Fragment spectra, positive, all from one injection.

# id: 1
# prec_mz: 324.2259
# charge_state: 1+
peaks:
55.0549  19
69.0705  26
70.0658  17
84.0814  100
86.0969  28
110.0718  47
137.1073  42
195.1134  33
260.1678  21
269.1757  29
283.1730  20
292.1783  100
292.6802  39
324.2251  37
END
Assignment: Small ions: 86.0969 C5H12N+, 84.0814 C5H10N+, 70.0658 C4H8N+, 69.0705 C5H9+, 55.0549 C4H7+. Formula: undetermined. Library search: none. RT = 3.1 min

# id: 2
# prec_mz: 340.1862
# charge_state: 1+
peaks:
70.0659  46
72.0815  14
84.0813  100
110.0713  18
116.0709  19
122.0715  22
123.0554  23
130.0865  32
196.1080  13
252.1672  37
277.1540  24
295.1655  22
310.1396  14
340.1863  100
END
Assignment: Best ion formula, uncertain: C16H26N3O5+. (p = 0.83). RT = 0.5 min.
Annotated peaks: 340.1863 = precursor; 310.1396 = C14H20N3O5+ (C2H6 lost); 295.1655 = C15H23N2O4+ (CH3NO lost); 277.1540 = C15H21N2O3+ (CH5NO2 lost); 196.1080 = C9H14N3O2+; 130.0865 = C6H12NO2+; 123.0554 = C6H7N2O+; 122.0715 = C6H8N3+; 116.0709 = C5H10NO2+; 110.0713 = C5H8N3+; 84.0813 = C5H10N+; 72.0815 = C4H10N+; 70.0659 = C4H8N+

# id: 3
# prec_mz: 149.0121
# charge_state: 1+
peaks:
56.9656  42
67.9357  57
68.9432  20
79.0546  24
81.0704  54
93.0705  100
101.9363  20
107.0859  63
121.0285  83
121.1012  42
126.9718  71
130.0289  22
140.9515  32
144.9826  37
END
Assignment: Formula: undetermined. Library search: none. RT = 7.3 min

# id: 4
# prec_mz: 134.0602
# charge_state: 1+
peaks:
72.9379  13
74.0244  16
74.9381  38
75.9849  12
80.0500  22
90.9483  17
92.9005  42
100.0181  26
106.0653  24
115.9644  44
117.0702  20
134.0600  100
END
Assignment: The ion is C8H8NO+. A better scan would help confirm this. RT = 1.4 min

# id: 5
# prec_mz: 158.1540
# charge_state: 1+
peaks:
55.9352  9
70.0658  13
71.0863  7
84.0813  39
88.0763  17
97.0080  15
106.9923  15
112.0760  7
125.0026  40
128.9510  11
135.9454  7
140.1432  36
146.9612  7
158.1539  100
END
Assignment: Best ion formula, uncertain: C9H20NO+. (p = 0.53). RT = 0.7 min.
Annotated peaks: 158.1539 = precursor; 140.1432 = C9H18N+ (H2O lost); 88.0763 = C4H10NO+ (C5H10 lost); 84.0813 = C5H10N+ (C4H10O lost); 71.0863 = C5H11+ (C4H9NO lost); 70.0658 = C4H8N+ (C5H12O lost)

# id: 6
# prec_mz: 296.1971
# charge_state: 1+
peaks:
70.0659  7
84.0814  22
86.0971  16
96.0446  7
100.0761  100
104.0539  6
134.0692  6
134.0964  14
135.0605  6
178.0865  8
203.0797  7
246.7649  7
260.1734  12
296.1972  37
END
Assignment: Best ion formula, uncertain: C15H26N3O3+. (p = 0.74). RT = 1.1 min.
Annotated peaks: 296.1972 = precursor; 178.0865 = C10H12NO2+; 134.0964 = C9H12N+; 100.0761 = C5H10NO+; 96.0446 = C5H6NO+; 86.0971 = C5H12N+; 84.0814 = C5H10N+; 70.0659 = C4H8N+

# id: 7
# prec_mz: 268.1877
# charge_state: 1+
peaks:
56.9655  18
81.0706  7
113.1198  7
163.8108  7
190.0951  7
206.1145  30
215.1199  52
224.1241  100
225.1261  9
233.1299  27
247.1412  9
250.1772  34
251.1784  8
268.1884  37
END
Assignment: Precursor loses H2O to 250.1772. Formula: undetermined. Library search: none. RT = 4.7 min

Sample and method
Source: Rattus norvegicus
Instrument: Q Exactive
Strain: Sprague Dawley
Method: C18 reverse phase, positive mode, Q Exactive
Extract: methanol-water methanol-water (1:1)
Time: time point 1
Material: feces
Treatment: prebiotic diet (GOS and polydextrose)
Latitude and longitude as deposited: 42.06 N, 87.67 W
Project: ONR Primary - Stool and Plasma
